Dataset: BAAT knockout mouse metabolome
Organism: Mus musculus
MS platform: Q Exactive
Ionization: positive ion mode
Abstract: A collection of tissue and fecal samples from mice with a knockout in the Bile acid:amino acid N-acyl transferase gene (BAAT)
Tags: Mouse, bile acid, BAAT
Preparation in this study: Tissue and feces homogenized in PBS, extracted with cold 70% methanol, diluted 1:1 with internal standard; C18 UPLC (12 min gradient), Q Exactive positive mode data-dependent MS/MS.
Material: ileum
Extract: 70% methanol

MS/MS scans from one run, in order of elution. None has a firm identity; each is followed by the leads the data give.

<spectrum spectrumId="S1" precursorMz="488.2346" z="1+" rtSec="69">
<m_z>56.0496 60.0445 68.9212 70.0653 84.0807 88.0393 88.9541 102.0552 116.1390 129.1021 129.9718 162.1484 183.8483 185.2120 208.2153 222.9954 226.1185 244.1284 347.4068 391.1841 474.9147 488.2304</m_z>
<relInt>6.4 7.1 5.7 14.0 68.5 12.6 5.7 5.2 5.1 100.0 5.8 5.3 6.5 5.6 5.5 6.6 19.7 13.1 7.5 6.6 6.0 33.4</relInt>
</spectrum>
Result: Likely Ac-SDKP, CC(=O)NC(CO)C(=O)NC(CC(=O)O)C(=O)NC(CCCCN)C(=O)N1CCCC1C(=O)O or a close isomer (C20H33N5O9, [M+H]+). Confidence 0.71.
Fragment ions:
  56.0496 C3H6N+
  60.0445 C2H6NO+
  70.0653 C4H8N+
  84.0807 C5H10N+
  88.0393 C3H6NO2+
  102.0552 C4H8NO2+
  129.1021 C6H13N2O+
  162.1484 C8H20NO2+
  226.1185 C10H16N3O3+
  244.1284 C10H18N3O4+
  488.2304 C20H34N5O9+ (precursor)
Candidates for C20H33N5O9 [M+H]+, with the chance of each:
  Ac-SDKP, CC(=O)NC(CO)C(=O)NC(CC(=O)O)C(=O)NC(CCCCN)C(=O)N1CCCC1C(=O)O (71%)
  not listed (29%)

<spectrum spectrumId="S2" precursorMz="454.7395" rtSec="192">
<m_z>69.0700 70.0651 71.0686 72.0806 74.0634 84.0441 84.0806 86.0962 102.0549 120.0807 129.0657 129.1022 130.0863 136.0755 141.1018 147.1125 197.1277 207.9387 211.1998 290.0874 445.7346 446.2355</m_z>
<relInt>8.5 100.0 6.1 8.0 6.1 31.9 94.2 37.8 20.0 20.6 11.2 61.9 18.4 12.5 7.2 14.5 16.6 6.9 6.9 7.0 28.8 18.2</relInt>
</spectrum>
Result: Small ions: 147.1125 C6H15N2O2+, 141.1018 C7H13N2O+, 136.0755 C8H10NO+, 130.0863 C6H12NO2+, 129.1022 C6H13N2O+, 129.0657 C5H9N2O2+, 120.0807 C8H10N+, 102.0549 C4H8NO2+, 86.0962 C5H12N+, 84.0806 C5H10N+, 84.0441 C4H6NO+, 72.0806 C4H10N+, 70.0651 C4H8N+, 69.0700 C5H9+. Commonly read as 120.0807 (phenylalanine immonium), 86.0962 (leucine or isoleucine immonium), 84.0806 (lysine or pipecolate immonium), though other structures fit. No confident formula. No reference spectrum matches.

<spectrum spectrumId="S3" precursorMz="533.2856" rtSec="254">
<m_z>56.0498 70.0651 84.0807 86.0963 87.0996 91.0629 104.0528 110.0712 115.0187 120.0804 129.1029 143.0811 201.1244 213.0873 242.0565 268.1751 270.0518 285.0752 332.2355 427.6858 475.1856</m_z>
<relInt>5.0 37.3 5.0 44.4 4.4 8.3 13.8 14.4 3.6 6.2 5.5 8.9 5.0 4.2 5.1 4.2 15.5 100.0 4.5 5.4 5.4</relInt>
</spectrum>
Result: Small ions: 143.0811 C6H11N2O2+, 120.0804 C8H10N+, 110.0712 C5H8N3+, 86.0963 C5H12N+, 84.0807 C5H10N+, 70.0651 C4H8N+. Commonly read as 86.0963 (leucine or isoleucine immonium), 70.0651 (proline immonium), though other structures fit. Tentative formulas, best first: C28H41N2O8+ 0.19. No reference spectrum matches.

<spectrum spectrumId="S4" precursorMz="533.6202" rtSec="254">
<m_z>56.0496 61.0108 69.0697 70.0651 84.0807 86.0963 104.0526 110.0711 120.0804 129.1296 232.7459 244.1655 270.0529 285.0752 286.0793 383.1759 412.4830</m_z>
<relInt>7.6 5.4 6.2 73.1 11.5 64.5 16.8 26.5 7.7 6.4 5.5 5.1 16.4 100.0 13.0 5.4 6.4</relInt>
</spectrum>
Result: Small ions: 120.0804 C8H10N+, 110.0711 C5H8N3+, 86.0963 C5H12N+, 84.0807 C5H10N+, 70.0651 C4H8N+, 69.0697 C5H9+, 56.0496 C3H6N+. Commonly read as 110.0711 (histidine immonium), 86.0963 (leucine or isoleucine immonium), 70.0651 (proline immonium), though other structures fit. No confident formula. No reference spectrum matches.

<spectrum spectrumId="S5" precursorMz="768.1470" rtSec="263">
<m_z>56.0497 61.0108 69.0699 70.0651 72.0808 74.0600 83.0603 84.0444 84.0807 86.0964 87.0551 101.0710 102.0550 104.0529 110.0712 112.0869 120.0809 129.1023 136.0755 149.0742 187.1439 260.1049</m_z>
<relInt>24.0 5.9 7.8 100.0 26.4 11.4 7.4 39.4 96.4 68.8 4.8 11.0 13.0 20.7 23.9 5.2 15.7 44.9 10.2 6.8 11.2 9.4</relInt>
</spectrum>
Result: Small ions: 136.0755 C8H10NO+, 129.1023 C6H13N2O+, 120.0809 C8H10N+, 112.0869 C5H10N3+, 110.0712 C5H8N3+, 102.0550 C4H8NO2+, 101.0710 C4H9N2O+, 86.0964 C5H12N+, 84.0807 C5H10N+, 84.0444 C4H6NO+, 83.0603 C4H7N2+, 74.0600 C3H8NO+, 72.0808 C4H10N+, 70.0651 C4H8N+, 69.0699 C5H9+, 56.0497 C3H6N+. Commonly read as 120.0809 (phenylalanine immonium), 110.0712 (histidine immonium), 86.0964 (leucine or isoleucine immonium), though other structures fit. No confident formula. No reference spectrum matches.

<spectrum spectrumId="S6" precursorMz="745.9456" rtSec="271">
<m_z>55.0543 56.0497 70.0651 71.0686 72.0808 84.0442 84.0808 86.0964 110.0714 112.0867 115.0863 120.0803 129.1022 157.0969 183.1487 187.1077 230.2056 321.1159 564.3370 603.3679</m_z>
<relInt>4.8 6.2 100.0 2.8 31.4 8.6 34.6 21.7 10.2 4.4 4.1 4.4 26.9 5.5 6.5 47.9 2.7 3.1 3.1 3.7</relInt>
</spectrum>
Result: Small ions: 157.0969 C7H13N2O2+, 129.1022 C6H13N2O+, 110.0714 C5H8N3+, 86.0964 C5H12N+, 84.0808 C5H10N+, 84.0442 C4H6NO+, 72.0808 C4H10N+, 70.0651 C4H8N+, 56.0497 C3H6N+. Commonly read as 86.0964 (leucine or isoleucine immonium), 84.0808 (lysine or pipecolate immonium), 70.0651 (proline immonium), though other structures fit. No confident formula. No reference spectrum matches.

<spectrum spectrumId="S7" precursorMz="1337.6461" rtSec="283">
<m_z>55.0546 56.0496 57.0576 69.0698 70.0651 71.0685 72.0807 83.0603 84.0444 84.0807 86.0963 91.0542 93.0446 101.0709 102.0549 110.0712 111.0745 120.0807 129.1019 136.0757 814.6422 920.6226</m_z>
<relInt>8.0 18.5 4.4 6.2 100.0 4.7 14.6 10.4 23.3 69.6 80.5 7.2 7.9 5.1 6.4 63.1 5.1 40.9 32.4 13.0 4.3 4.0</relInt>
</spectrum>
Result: Small ions: 136.0757 C8H10NO+, 129.1019 C6H13N2O+, 120.0807 C8H10N+, 110.0712 C5H8N3+, 102.0549 C4H8NO2+, 101.0709 C4H9N2O+, 93.0446 C5H5N2+, 91.0542 C7H7+, 86.0963 C5H12N+, 84.0807 C5H10N+, 84.0444 C4H6NO+, 83.0603 C4H7N2+, 72.0807 C4H10N+, 70.0651 C4H8N+, 69.0698 C5H9+, 56.0496 C3H6N+, 55.0546 C4H7+. Commonly read as 120.0807 (phenylalanine immonium), 110.0712 (histidine immonium), 86.0963 (leucine or isoleucine immonium), though other structures fit. No confident formula. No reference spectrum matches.

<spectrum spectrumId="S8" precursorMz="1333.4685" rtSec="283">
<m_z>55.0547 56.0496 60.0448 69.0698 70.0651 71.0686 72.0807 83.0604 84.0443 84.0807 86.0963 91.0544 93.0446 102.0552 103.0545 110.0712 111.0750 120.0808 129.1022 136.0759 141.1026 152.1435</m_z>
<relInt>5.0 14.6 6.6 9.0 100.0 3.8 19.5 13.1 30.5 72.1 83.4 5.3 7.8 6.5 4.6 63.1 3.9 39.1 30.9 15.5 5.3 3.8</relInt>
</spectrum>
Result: Small ions: 141.1026 C7H13N2O+, 136.0759 C8H10NO+, 129.1022 C6H13N2O+, 120.0808 C8H10N+, 110.0712 C5H8N3+, 102.0552 C4H8NO2+, 93.0446 C5H5N2+, 91.0544 C7H7+, 86.0963 C5H12N+, 84.0807 C5H10N+, 84.0443 C4H6NO+, 83.0604 C4H7N2+, 72.0807 C4H10N+, 70.0651 C4H8N+, 69.0698 C5H9+, 60.0448 C2H6NO+, 56.0496 C3H6N+. Commonly read as 136.0759 (tyrosine immonium), 120.0808 (phenylalanine immonium), 110.0712 (histidine immonium), though other structures fit. No confident formula. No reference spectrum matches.

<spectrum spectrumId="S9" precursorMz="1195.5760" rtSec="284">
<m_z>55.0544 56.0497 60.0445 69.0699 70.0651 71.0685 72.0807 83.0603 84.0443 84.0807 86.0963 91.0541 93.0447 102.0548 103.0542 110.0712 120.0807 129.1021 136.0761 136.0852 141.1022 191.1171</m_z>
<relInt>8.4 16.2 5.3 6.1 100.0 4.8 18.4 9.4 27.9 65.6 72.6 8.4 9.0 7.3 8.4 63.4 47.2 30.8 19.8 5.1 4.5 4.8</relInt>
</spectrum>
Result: Small ions: 136.0761 C8H10NO+, 129.1021 C6H13N2O+, 120.0807 C8H10N+, 110.0712 C5H8N3+, 103.0542 C8H7+, 102.0548 C4H8NO2+, 93.0447 C5H5N2+, 91.0541 C7H7+, 86.0963 C5H12N+, 84.0807 C5H10N+, 84.0443 C4H6NO+, 83.0603 C4H7N2+, 72.0807 C4H10N+, 70.0651 C4H8N+, 69.0699 C5H9+, 60.0445 C2H6NO+, 56.0497 C3H6N+, 55.0544 C4H7+. Commonly read as 136.0761 (tyrosine immonium), 120.0807 (phenylalanine immonium), 110.0712 (histidine immonium), though other structures fit. No confident formula. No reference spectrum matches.

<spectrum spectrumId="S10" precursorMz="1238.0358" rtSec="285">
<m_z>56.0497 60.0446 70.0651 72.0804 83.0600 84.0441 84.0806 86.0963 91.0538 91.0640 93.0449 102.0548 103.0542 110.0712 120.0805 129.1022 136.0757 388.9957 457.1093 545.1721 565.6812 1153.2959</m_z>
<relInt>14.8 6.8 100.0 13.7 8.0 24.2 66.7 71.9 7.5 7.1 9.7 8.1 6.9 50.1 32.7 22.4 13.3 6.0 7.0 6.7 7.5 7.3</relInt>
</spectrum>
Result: Small ions: 136.0757 C8H10NO+, 129.1022 C6H13N2O+, 120.0805 C8H10N+, 110.0712 C5H8N3+, 103.0542 C8H7+, 102.0548 C4H8NO2+, 93.0449 C5H5N2+, 91.0538 C7H7+, 86.0963 C5H12N+, 84.0806 C5H10N+, 84.0441 C4H6NO+, 83.0600 C4H7N2+, 72.0804 C4H10N+, 70.0651 C4H8N+, 60.0446 C2H6NO+, 56.0497 C3H6N+. Commonly read as 120.0805 (phenylalanine immonium), 110.0712 (histidine immonium), 86.0963 (leucine or isoleucine immonium), though other structures fit. No confident formula. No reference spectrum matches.

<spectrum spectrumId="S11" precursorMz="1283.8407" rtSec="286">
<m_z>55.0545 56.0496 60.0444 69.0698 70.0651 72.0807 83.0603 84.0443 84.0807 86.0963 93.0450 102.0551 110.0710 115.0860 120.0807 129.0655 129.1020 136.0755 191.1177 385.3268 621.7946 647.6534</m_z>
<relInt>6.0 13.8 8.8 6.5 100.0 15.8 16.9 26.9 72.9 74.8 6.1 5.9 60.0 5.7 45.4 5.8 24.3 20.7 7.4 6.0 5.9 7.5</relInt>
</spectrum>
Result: Small ions: 136.0755 C8H10NO+, 129.1020 C6H13N2O+, 129.0655 C5H9N2O2+, 120.0807 C8H10N+, 115.0860 C5H11N2O+, 110.0710 C5H8N3+, 102.0551 C4H8NO2+, 93.0450 C5H5N2+, 86.0963 C5H12N+, 84.0807 C5H10N+, 84.0443 C4H6NO+, 83.0603 C4H7N2+, 72.0807 C4H10N+, 70.0651 C4H8N+, 69.0698 C5H9+, 60.0444 C2H6NO+, 56.0496 C3H6N+, 55.0545 C4H7+. Commonly read as 136.0755 (tyrosine immonium), 120.0807 (phenylalanine immonium), 110.0710 (histidine immonium), though other structures fit. No confident formula. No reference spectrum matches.

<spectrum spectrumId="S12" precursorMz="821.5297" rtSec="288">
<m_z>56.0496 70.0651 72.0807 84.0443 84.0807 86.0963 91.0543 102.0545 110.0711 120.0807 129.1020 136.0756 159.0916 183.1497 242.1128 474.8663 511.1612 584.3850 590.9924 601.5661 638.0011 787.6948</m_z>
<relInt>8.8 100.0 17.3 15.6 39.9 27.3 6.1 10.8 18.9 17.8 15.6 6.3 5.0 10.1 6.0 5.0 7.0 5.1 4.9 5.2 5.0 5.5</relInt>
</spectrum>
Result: Small ions: 136.0756 C8H10NO+, 129.1020 C6H13N2O+, 120.0807 C8H10N+, 110.0711 C5H8N3+, 102.0545 C4H8NO2+, 91.0543 C7H7+, 86.0963 C5H12N+, 84.0807 C5H10N+, 84.0443 C4H6NO+, 72.0807 C4H10N+, 70.0651 C4H8N+, 56.0496 C3H6N+. Commonly read as 120.0807 (phenylalanine immonium), 110.0711 (histidine immonium), 86.0963 (leucine or isoleucine immonium), though other structures fit. No confident formula. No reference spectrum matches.

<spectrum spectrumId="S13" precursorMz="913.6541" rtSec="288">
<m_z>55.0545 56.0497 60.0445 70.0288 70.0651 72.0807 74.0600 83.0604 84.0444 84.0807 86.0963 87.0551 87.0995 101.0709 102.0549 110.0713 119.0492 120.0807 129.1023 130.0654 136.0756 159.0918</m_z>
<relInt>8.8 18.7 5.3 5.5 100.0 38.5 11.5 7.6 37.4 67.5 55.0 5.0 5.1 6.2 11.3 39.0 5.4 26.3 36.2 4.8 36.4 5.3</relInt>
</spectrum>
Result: Small ions: 159.0918 C10H11N2+, 136.0756 C8H10NO+, 129.1023 C6H13N2O+, 120.0807 C8H10N+, 110.0713 C5H8N3+, 102.0549 C4H8NO2+, 101.0709 C4H9N2O+, 86.0963 C5H12N+, 84.0807 C5H10N+, 84.0444 C4H6NO+, 83.0604 C4H7N2+, 74.0600 C3H8NO+, 72.0807 C4H10N+, 70.0651 C4H8N+, 70.0288 C3H4NO+, 60.0445 C2H6NO+, 56.0497 C3H6N+, 55.0545 C4H7+. Commonly read as 136.0756 (tyrosine immonium), 120.0807 (phenylalanine immonium), 110.0713 (histidine immonium), though other structures fit. No confident formula. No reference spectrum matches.

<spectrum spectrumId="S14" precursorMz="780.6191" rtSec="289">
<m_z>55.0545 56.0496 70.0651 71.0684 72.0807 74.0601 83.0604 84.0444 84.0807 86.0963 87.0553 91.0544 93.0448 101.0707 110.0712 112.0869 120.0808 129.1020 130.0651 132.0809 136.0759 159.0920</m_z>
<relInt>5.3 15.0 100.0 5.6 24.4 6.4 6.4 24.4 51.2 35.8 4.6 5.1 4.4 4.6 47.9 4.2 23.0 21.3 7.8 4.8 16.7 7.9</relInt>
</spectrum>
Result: Small ions: 159.0920 C10H11N2+, 136.0759 C8H10NO+, 130.0651 C9H8N+, 129.1020 C6H13N2O+, 120.0808 C8H10N+, 110.0712 C5H8N3+, 91.0544 C7H7+, 86.0963 C5H12N+, 84.0807 C5H10N+, 84.0444 C4H6NO+, 83.0604 C4H7N2+, 74.0601 C3H8NO+, 72.0807 C4H10N+, 70.0651 C4H8N+, 56.0496 C3H6N+, 55.0545 C4H7+. Commonly read as 136.0759 (tyrosine immonium), 120.0808 (phenylalanine immonium), 110.0712 (histidine immonium), though other structures fit. No confident formula. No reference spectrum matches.

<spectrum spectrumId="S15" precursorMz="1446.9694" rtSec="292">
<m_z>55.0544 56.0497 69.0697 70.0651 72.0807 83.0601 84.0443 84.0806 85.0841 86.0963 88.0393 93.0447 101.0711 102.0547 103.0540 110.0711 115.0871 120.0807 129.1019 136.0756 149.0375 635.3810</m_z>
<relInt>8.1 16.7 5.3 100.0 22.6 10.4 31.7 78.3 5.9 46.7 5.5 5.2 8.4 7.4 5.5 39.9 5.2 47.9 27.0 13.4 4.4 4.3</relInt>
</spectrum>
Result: Small ions: 136.0756 C8H10NO+, 129.1019 C6H13N2O+, 120.0807 C8H10N+, 110.0711 C5H8N3+, 103.0540 C8H7+, 102.0547 C4H8NO2+, 101.0711 C4H9N2O+, 93.0447 C5H5N2+, 88.0393 C3H6NO2+, 86.0963 C5H12N+, 84.0806 C5H10N+, 84.0443 C4H6NO+, 83.0601 C4H7N2+, 72.0807 C4H10N+, 70.0651 C4H8N+, 69.0697 C5H9+, 56.0497 C3H6N+, 55.0544 C4H7+. Commonly read as 120.0807 (phenylalanine immonium), 110.0711 (histidine immonium), 86.0963 (leucine or isoleucine immonium), though other structures fit. No confident formula. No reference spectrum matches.

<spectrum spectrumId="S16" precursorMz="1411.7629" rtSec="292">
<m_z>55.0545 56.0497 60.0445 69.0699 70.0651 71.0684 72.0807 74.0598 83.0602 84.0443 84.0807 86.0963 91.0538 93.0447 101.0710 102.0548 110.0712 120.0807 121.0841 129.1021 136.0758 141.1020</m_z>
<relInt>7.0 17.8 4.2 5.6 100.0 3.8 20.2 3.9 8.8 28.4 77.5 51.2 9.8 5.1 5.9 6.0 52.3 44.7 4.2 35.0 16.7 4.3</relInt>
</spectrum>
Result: Small ions: 136.0758 C8H10NO+, 129.1021 C6H13N2O+, 120.0807 C8H10N+, 110.0712 C5H8N3+, 102.0548 C4H8NO2+, 101.0710 C4H9N2O+, 93.0447 C5H5N2+, 91.0538 C7H7+, 86.0963 C5H12N+, 84.0807 C5H10N+, 84.0443 C4H6NO+, 83.0602 C4H7N2+, 72.0807 C4H10N+, 70.0651 C4H8N+, 69.0699 C5H9+, 56.0497 C3H6N+, 55.0545 C4H7+. Commonly read as 136.0758 (tyrosine immonium), 120.0807 (phenylalanine immonium), 110.0712 (histidine immonium), though other structures fit. No confident formula. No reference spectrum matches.

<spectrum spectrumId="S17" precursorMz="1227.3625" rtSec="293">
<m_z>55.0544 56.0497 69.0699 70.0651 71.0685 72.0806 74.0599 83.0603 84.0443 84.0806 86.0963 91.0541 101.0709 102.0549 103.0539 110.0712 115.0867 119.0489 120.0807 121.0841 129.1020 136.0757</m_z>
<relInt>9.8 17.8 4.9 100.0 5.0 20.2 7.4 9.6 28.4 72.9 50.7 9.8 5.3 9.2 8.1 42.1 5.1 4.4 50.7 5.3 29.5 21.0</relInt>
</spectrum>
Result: Small ions: 136.0757 C8H10NO+, 129.1020 C6H13N2O+, 120.0807 C8H10N+, 115.0867 C5H11N2O+, 110.0712 C5H8N3+, 103.0539 C8H7+, 102.0549 C4H8NO2+, 101.0709 C4H9N2O+, 91.0541 C7H7+, 86.0963 C5H12N+, 84.0806 C5H10N+, 84.0443 C4H6NO+, 83.0603 C4H7N2+, 74.0599 C3H8NO+, 72.0806 C4H10N+, 70.0651 C4H8N+, 56.0497 C3H6N+, 55.0544 C4H7+. Commonly read as 136.0757 (tyrosine immonium), 120.0807 (phenylalanine immonium), 110.0712 (histidine immonium), though other structures fit. No confident formula. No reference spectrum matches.

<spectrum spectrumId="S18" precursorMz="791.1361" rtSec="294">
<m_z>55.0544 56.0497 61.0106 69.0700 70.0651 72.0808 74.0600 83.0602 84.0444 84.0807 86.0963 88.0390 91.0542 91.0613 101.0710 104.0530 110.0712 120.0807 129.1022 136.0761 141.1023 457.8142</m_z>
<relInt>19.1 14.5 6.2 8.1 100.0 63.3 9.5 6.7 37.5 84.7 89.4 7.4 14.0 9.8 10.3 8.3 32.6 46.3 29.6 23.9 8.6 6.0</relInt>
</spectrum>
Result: Small ions: 141.1023 C7H13N2O+, 136.0761 C8H10NO+, 129.1022 C6H13N2O+, 120.0807 C8H10N+, 110.0712 C5H8N3+, 101.0710 C4H9N2O+, 91.0542 C7H7+, 88.0390 C3H6NO2+, 86.0963 C5H12N+, 84.0807 C5H10N+, 84.0444 C4H6NO+, 83.0602 C4H7N2+, 74.0600 C3H8NO+, 72.0808 C4H10N+, 70.0651 C4H8N+, 69.0700 C5H9+, 56.0497 C3H6N+, 55.0544 C4H7+. Commonly read as 136.0761 (tyrosine immonium), 120.0807 (phenylalanine immonium), 110.0712 (histidine immonium), though other structures fit. No confident formula. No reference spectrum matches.

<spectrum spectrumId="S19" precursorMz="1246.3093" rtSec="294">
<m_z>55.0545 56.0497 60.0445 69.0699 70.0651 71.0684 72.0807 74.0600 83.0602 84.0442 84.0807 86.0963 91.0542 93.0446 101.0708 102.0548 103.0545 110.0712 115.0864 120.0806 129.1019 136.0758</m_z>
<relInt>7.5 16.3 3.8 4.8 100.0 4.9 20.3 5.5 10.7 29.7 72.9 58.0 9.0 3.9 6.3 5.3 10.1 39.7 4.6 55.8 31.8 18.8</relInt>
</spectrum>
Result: Small ions: 136.0758 C8H10NO+, 129.1019 C6H13N2O+, 120.0806 C8H10N+, 110.0712 C5H8N3+, 103.0545 C8H7+, 102.0548 C4H8NO2+, 101.0708 C4H9N2O+, 91.0542 C7H7+, 86.0963 C5H12N+, 84.0807 C5H10N+, 84.0442 C4H6NO+, 83.0602 C4H7N2+, 74.0600 C3H8NO+, 72.0807 C4H10N+, 70.0651 C4H8N+, 56.0497 C3H6N+, 55.0545 C4H7+. Commonly read as 136.0758 (tyrosine immonium), 120.0806 (phenylalanine immonium), 110.0712 (histidine immonium), though other structures fit. No confident formula. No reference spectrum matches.

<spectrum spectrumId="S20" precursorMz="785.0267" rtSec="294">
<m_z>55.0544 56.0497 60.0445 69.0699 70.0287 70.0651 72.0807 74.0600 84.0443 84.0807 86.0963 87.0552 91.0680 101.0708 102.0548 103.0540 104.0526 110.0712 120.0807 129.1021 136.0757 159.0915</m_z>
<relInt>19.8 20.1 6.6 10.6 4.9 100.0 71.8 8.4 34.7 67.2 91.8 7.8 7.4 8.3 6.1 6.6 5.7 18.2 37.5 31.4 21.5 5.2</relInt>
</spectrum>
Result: Small ions: 159.0915 C10H11N2+, 136.0757 C8H10NO+, 129.1021 C6H13N2O+, 120.0807 C8H10N+, 110.0712 C5H8N3+, 103.0540 C8H7+, 102.0548 C4H8NO2+, 101.0708 C4H9N2O+, 87.0552 C3H7N2O+, 86.0963 C5H12N+, 84.0807 C5H10N+, 84.0443 C4H6NO+, 74.0600 C3H8NO+, 72.0807 C4H10N+, 70.0651 C4H8N+, 69.0699 C5H9+, 60.0445 C2H6NO+, 56.0497 C3H6N+, 55.0544 C4H7+. Commonly read as 136.0757 (tyrosine immonium), 120.0807 (phenylalanine immonium), 110.0712 (histidine immonium), though other structures fit. No confident formula. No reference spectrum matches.

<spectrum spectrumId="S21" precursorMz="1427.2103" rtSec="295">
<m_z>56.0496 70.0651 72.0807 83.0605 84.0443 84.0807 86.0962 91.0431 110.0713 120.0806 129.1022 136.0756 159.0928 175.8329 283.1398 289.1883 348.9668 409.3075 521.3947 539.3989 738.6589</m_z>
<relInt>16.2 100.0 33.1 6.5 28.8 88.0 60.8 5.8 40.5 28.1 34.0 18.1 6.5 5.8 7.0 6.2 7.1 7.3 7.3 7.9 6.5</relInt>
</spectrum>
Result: Small ions: 136.0756 C8H10NO+, 129.1022 C6H13N2O+, 120.0806 C8H10N+, 110.0713 C5H8N3+, 86.0962 C5H12N+, 84.0807 C5H10N+, 84.0443 C4H6NO+, 83.0605 C4H7N2+, 72.0807 C4H10N+, 70.0651 C4H8N+, 56.0496 C3H6N+. Commonly read as 136.0756 (tyrosine immonium), 120.0806 (phenylalanine immonium), 110.0713 (histidine immonium), though other structures fit. No confident formula. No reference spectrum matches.

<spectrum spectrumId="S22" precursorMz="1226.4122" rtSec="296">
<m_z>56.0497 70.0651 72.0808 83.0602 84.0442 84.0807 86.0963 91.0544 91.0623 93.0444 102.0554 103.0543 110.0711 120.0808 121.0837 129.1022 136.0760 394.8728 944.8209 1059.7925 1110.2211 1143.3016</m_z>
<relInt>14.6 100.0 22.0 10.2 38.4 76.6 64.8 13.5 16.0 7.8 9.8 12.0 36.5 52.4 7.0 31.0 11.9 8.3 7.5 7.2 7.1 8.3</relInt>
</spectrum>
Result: Small ions: 136.0760 C8H10NO+, 129.1022 C6H13N2O+, 120.0808 C8H10N+, 110.0711 C5H8N3+, 103.0543 C8H7+, 102.0554 C4H8NO2+, 93.0444 C5H5N2+, 91.0544 C7H7+, 86.0963 C5H12N+, 84.0807 C5H10N+, 84.0442 C4H6NO+, 83.0602 C4H7N2+, 72.0808 C4H10N+, 70.0651 C4H8N+, 56.0497 C3H6N+. Commonly read as 120.0808 (phenylalanine immonium), 110.0711 (histidine immonium), 86.0963 (leucine or isoleucine immonium), though other structures fit. No confident formula. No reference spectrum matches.
